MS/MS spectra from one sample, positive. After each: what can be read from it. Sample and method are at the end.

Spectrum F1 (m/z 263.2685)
104.992 9
123.080 3
123.117 2
132.138 100 C7H18NO+
137.096 3
146.153 2
175.112 2
203.106 3
217.121 2
217.158 3
245.116 3
245.153 6
245.225 3
Call: Ion formula probably C14H35N2O2+. Retention 12.1 min.

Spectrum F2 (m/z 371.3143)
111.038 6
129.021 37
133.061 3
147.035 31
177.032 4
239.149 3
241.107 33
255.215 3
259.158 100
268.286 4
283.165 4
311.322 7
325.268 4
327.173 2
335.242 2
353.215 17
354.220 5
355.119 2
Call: Ion formula C22H43O4+; adduct and structure open. A better scan would help confirm this. Some main peaks are unassigned, so the spectrum may be mixed. Retention 12.2 min.

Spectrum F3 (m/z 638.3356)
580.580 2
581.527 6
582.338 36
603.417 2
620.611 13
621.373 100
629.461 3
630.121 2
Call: Ion formula probably C33H54NO7P2+. This ion alone may not settle the call. Some main peaks are unassigned, so the spectrum may be mixed. Retention 12.3 min.

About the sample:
Instrument: LTQ Velos ETD
Preparation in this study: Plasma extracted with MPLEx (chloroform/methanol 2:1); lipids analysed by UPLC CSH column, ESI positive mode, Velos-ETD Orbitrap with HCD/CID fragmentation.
Method: LC-MS/MS lipidomics, positive mode
Run type: pooled QC
Study: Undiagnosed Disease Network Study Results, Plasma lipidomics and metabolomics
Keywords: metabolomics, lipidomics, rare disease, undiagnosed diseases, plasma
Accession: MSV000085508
